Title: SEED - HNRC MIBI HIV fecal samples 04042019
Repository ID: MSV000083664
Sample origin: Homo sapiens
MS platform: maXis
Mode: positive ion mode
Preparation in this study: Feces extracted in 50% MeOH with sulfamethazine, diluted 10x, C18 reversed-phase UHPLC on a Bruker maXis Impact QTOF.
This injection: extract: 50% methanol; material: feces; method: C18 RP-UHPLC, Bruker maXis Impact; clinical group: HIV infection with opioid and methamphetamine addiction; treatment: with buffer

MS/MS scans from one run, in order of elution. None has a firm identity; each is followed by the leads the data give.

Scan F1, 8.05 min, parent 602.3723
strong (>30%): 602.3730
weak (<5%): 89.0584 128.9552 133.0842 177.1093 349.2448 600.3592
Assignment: Tentative composition C27H56NO13+. This scan alone may not settle the call.

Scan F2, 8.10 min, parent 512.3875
strong (>30%): 142.0264 [C2H9NO4P+]
medium (5-30%): 95.0840 121.1009 [C9H13+] 128.9537 147.1161 149.1324 [C11H17+] 369.3522 [C27H45+] 371.3572
weak (<5%): 175.1476 [C13H19+] 233.2258 [C17H29+] 370.3504
Assignment: Ion C29H55NO4P+, likely [M+H]+ of C29H54NO4P; structure open. Likely class: Steroids and steroid derivatives. (p = 0.80).
Structure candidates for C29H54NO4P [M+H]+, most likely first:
- CC(C)CCCC(C)C1CCC2C3CCC4CC(OP(=O)(O)OCCN)CCC4(C)C3CCC12C (in silico) (16%)
- other (84%)

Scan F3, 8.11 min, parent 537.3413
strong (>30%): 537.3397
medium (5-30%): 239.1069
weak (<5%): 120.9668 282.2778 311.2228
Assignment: Reads as siloxane background ion. This scan alone may not settle the call. (p = 0.93)

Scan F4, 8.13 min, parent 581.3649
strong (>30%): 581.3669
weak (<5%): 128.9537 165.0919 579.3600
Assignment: Tentative composition C30H54NaO9+. Another ion of the same compound would help confirm this.

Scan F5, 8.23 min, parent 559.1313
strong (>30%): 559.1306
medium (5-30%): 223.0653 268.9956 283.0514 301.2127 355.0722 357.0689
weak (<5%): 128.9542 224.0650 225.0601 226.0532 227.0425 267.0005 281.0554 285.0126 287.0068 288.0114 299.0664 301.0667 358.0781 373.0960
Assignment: Reads as siloxane background ion. This scan alone may not settle the call. (p = 0.93)

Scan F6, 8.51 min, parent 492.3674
strong (>30%): 292.1878 [C15H27NNaO3+] 492.3694 [C27H51NNaO5+ (precursor)]
medium (5-30%): 112.0358 293.1934 421.3289 [C24H46NaO4+] 422.3347
Assignment: Ion C27H51NNaO5+, likely [M+Na]+ of C27H51NO5; structure open. Likely class: Carboxylic acids and derivatives. (p = 0.78)

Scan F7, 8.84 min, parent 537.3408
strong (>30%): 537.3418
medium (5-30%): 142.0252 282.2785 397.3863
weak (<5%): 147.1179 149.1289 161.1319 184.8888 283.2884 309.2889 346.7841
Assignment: Tentative composition C28H50NaO8+. Another ion of the same compound would help confirm this.

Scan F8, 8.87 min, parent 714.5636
strong (>30%): 414.2991
medium (5-30%): 89.0648 133.0876 149.1324 [C11H17+] 158.0814 [C7H12NO3+] 175.1443 201.1625 215.1809 [C16H23+] 227.1792 [C17H23+] 243.2133 280.1954 319.2142 321.2589 [C24H33+] 339.2676 [C24H35O+] 415.3033 416.3061 589.5231 645.3871 682.3947 682.9211 694.5670 711.4231
Assignment: Ion C44H76NO6+, likely [M+H]+ of C44H75NO6; structure open. This scan alone may not settle the call. (p = 0.77)

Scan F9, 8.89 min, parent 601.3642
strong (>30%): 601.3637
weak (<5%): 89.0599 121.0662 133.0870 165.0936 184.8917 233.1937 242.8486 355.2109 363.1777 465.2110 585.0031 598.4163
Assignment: By mass alone: 133.0870 C6H13O3+, 89.0599 C4H9O2+. Commonly read as 133.0870 (polyethylene glycol unit), 89.0599 (polyethylene glycol unit), though other structures fit.

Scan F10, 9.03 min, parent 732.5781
strong (>30%): 414.3007 [C26H40NO3+] 415.3035
medium (5-30%): 215.1813 321.2584 [C24H33+] 339.2689 [C24H35O+] 340.2732 416.3078
weak (<5%): 149.1338 [C11H17+] 158.0825 [C7H12NO3+] 229.1585 [C16H21O+] 252.1594 304.1931 318.2097
Assignment: Ion C44H78NO7+, likely [M+H]+ of C44H77NO7; structure open. (p = 0.87).
Structure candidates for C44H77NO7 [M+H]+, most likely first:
- CCCCCCC(O)CCCCCCCCCCC(=O)OC1CCC2(C)C(CCC3C2CC(O)C2(C)C(C(C)CCC(=O)NCC(=O)O)CCC32)C1 (in silico) (16%)
- other (84%)

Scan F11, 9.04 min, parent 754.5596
strong (>30%): 754.5577 [C44H77NNaO7+ (precursor)]
medium (5-30%): 327.2268
weak (<5%): 436.2826 [C26H39NNaO3+] 454.3000 589.5174 [C36H70NaO4+] 590.5139 611.5027 612.4966 [C37H67NNaO4+] 615.5475 [C42H72NaO+] 679.5270 [C42H72NaO5+] 680.5206 736.5511 [C44H75NNaO6+]
Assignment: Ion C44H77NNaO7+, likely [M+Na]+ of C44H77NO7; structure open. Another ion of the same compound would help confirm this. (p = 0.81)

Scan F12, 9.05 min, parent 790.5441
strong (>30%): 790.5444 [C45H77NO8P+ (precursor)]
weak (<5%): 184.0727 [C9H12O4+•] 590.5190 787.5233
Assignment: Tentative composition C45H77NO8P+. This scan alone may not settle the call. (p = 0.71)

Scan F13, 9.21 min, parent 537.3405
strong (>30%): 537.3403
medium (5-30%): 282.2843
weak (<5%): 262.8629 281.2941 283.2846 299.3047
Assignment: Tentative composition C28H50NaO8+. Another ion of the same compound would help confirm this.

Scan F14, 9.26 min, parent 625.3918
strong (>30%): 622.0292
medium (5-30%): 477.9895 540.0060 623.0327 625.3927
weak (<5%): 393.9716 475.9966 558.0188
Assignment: Tentative composition C32H58NaO10+. Another ion of the same compound would help confirm this. Much of the strong signal is not assigned to this ion.

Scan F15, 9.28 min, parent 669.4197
strong (>30%): 357.2798 [C24H37O2+] 669.4220 [C34H62NaO11+ (precursor)]
medium (5-30%): 147.0654 [C6H11O4+] 225.0425 341.0160 355.0706 359.0271 611.4957
weak (<5%): 135.1158 147.1207 207.0328 215.1793 [C16H23+] 221.0865 239.1881 263.2356 [C16H32NaO+] 275.2023 [C18H27O2+] 327.2289 [C20H32NaO2+] 342.0263 360.0326 413.2127 430.0834 667.5158
Assignment: Ion C34H62NaO11+, likely [M+Na]+ of C34H62O11; structure open. Another ion of the same compound would help confirm this. (p = 0.76)

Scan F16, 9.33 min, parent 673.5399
strong (>30%): 337.2557 355.2642 [C24H35O2+] 356.2678 357.2793 [C24H37O2+] 670.4235
medium (5-30%): 135.1161 149.1299 215.1818 227.1443 [C16H19O+] 245.1519 247.1725 247.2433 [C18H31+] 265.2532 [C18H33O+] 309.2591 [C23H33+] 310.2617 327.2257 338.2594 339.2705 [C24H35O+] 358.2808 373.2746 [C24H37O3+] 536.5068 671.4338
Assignment: Tentative composition C42H73O6+. Likely class: Steroids and steroid derivatives. (p = 0.69)

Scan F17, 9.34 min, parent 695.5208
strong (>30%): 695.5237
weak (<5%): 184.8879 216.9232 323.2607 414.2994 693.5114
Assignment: Tentative composition C42H72NaO6+. This scan alone may not settle the call.

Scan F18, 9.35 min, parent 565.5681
strong (>30%): 282.2804 [C18H36NO+] 310.3108 [C20H40NO+]
medium (5-30%): 109.1006 [C8H13+] 121.1015 [C9H13+] 135.1164 [C10H15+] 184.8922 247.2438 [C18H31+] 265.2531 [C18H33O+] 281.2946 [C18H37N2+] 283.2842 285.2810 299.3070 [C18H39N2O+] 309.3254 311.3161 327.3376 [C20H43N2O+] 328.3411 565.5613 [C36H73N2O2+ (precursor)]
weak (<5%): 81.0697 [C6H9+] 82.9438 123.1164 164.9223 242.8483
Assignment: Likely N-[2-(hexadecanoylamino)ethyl]octadecanamide, CCCCCCCCCCCCCCCCCC(=O)NCCNC(=O)CCCCCCCCCCCCCCC or a close isomer (C36H72N2O2, [M+H]+). (p = 0.71).
Structure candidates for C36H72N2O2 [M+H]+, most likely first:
- N-[2-(hexadecanoylamino)ethyl]octadecanamide, CCCCCCCCCCCCCCCCCC(=O)NCCNC(=O)CCCCCCCCCCCCCCC (71%)
- other (29%)

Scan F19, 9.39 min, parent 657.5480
strong (>30%): 357.2793 [C24H37O2+] 655.4921
medium (5-30%): 147.1155 149.1314 177.1630 235.1730 247.1750 249.1851 [C16H25O2+] 261.1836 265.2508 283.2625 [C18H35O2+] 358.2837 376.2622 [C23H36O4+•]
weak (<5%): 95.0842 163.1414 201.1697 209.1589 215.1819 229.1956 [C17H25+] 247.2531 275.1988 359.2837
Assignment: Ion C42H73O5+, likely [M+H]+ of C42H72O5; structure open. Likely class: Steroids and steroid derivatives. This scan alone may not settle the call. (p = 0.80).
Structure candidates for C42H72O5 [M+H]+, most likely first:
- CCCCCCCCC=CCCCCCCCC(=O)OC1CCC2(C)C(CCC3C2CC(O)C2(C)C(C(C)CCC(=O)O)CCC32)C1 (23%)
- CCCCCCCCC=CCCCCCCCC(=O)OC1CCC2(C)C(C1)CC(O)C1C2CCC2(C)C(C(C)CCC(=O)O)CCC12 (in silico) (6%)
- CCCCCCCCC=CCCCCCCCC(=O)OC1CC2CC(O)CCC2(C)C2CCC3(C)C(C(C)CCC(=O)O)CCC3C12 (3%)
- other (68%)

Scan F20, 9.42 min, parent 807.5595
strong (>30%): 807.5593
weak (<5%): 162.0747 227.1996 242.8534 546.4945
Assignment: The ion is C44H80NaO11+. Another ion of the same compound would help confirm this.

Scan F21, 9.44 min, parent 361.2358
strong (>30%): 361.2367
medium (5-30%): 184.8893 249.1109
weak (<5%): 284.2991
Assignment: Ion C20H34NaO4+, likely [M+Na]+ of C20H34O4; structure open.

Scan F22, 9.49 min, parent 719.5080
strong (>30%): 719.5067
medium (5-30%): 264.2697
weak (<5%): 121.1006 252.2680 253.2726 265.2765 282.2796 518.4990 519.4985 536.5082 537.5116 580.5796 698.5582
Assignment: Tentative composition C40H72NaO9+. Another ion of the same compound would help confirm this.
